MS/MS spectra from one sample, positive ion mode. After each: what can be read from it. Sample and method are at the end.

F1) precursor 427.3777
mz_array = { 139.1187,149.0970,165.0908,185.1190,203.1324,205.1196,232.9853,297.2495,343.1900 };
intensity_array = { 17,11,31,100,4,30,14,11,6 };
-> Composition C26H51O4+; not identified further. A better scan would help confirm this. RT = 5.5 min

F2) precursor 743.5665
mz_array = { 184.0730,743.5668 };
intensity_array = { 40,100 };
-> Ion formula probably C41H80N2O7P+. This ion alone may not settle the call. (p = 0.65). RT = 5.4 min

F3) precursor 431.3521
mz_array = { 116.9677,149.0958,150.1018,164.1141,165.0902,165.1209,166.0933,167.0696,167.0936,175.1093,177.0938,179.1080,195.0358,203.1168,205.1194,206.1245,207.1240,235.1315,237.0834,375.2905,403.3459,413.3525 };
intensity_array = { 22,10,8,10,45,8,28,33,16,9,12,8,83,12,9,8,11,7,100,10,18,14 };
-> Ion formula probably C28H47O3+. A better scan would help confirm this. RT = 5.4 min

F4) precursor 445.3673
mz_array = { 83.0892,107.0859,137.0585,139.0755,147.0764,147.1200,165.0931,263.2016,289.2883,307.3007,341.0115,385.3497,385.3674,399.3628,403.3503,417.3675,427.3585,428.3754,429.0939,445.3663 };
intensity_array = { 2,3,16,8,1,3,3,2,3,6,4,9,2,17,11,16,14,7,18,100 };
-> Precursor loses H2O to 427.3585, CH2O2 to 399.3628. Ion formula probably C29H49O3+. RT = 6.0 min

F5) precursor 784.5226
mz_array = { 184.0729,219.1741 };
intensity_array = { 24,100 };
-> [M+H]+ of C48H69N3O6; best candidate, uncertain: Irganox 3114, CC(C)(C)c1cc(Cn2c(=O)n(Cc3cc(C(C)(C)C)c(O)c(C(C)(C)C)c3)c(=O)n(Cc3cc(C(C)(C)C)c(O)c(C(C)(C)C)c3)c2=O)cc(C(C)(C)C)c1O. Likely class: Benzene and substituted derivatives. (p = 0.60). RT = 5.7 min.
Ranked candidates for C48H69N3O6 [M+H]+: 0.60 Irganox 3114, CC(C)(C)c1cc(Cn2c(=O)n(Cc3cc(C(C)(C)C)c(O)c(C(C)(C)C)c3)c(=O)n(Cc3cc(C(C)(C)C)c(O)c(C(C)(C)C)c3)c2=O)cc(C(C)(C)C)c1O | 0.03 CC(C)(C)c1cc(Cn2c(=O)n(Cc3cc(C(C)(C)C)c(O)c(C(C)(C)C)c3)c(=O)n(Cc3ccc(C(C)(C)C)c(O)c3C(C)(C)C)c2=O)cc(C(C)(C)C)c1O | 0.37 other

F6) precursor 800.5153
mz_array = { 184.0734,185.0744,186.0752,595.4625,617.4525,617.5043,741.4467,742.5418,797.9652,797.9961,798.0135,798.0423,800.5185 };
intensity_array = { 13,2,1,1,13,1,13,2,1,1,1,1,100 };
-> Precursor loses C3H9N to 741.4467. Ion formula probably C44H76NNaO8P+. Likely class: Glycerophospholipids. (p = 0.77). RT = 5.5 min

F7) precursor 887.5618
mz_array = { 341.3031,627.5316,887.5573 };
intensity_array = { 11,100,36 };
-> Composition C47H84O13P+; not identified further. A better scan would help confirm this. RT = 6.0 min

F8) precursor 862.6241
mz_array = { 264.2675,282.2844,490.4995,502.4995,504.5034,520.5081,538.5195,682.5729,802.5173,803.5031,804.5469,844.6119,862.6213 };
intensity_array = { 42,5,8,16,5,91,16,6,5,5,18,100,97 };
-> Precursor loses C12H20O10 to 538.5195. Tentatively the lipid Hex2Cer 34:1;O2 (C46H87NO13, [M+H]+). (p = 0.66). RT = 5.9 min

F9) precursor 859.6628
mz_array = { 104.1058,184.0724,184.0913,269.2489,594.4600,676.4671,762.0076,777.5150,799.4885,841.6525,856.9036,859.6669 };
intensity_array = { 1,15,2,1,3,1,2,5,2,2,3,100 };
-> Precursor loses H2O to 841.6525. Ion formula probably C51H92N2O6P+. A better scan would help confirm this. RT = 5.5 min

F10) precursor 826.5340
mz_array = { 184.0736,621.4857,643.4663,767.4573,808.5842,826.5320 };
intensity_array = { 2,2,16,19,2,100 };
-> Composition C46H78NNaO8P+; not identified further. RT = 5.6 min

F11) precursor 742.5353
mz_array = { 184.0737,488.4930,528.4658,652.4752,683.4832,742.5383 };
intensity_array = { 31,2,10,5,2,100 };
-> Ion formula probably C41H77NO8P+. (p = 0.75). RT = 5.5 min

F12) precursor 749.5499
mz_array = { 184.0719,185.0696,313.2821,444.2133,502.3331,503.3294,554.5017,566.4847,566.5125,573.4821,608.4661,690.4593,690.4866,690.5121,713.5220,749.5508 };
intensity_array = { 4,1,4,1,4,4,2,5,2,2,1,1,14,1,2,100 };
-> Tentatively the lipid PS O-34:1 (C40H78NO9P, [M+H]+). What was isolated is the M+1 isotope of that ion. (p = 0.62). RT = 5.7 min

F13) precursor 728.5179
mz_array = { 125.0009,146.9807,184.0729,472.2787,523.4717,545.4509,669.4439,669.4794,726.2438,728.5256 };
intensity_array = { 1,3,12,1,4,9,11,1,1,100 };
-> Ion formula probably C38H76NNaO8P+. Likely class: Glycerophospholipids. (p = 0.75). RT = 5.9 min

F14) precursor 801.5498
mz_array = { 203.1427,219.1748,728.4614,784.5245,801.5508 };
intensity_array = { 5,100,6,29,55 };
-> Precursor loses NH3 to 784.5245. [M+NH4]+ of C48H69N3O6; best candidate, uncertain: Irganox 3114, CC(C)(C)c1cc(Cn2c(=O)n(Cc3cc(C(C)(C)C)c(O)c(C(C)(C)C)c3)c(=O)n(Cc3cc(C(C)(C)C)c(O)c(C(C)(C)C)c3)c2=O)cc(C(C)(C)C)c1O. (p = 0.66). RT = 5.6 min.
Ranked candidates for C48H69N3O6 [M+NH4]+: 0.66 Irganox 3114, CC(C)(C)c1cc(Cn2c(=O)n(Cc3cc(C(C)(C)C)c(O)c(C(C)(C)C)c3)c(=O)n(Cc3cc(C(C)(C)C)c(O)c(C(C)(C)C)c3)c2=O)cc(C(C)(C)C)c1O | 0.34 other

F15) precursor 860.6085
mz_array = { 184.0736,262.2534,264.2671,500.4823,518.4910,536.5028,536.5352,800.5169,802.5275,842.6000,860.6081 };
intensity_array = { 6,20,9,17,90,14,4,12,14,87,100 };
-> Precursor loses H2O to 842.6000, C12H20O10 to 536.5028. RT = 5.4 min

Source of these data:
Source: Homo sapiens
Material: plasma
Method: QTOF positive mode
Dataset: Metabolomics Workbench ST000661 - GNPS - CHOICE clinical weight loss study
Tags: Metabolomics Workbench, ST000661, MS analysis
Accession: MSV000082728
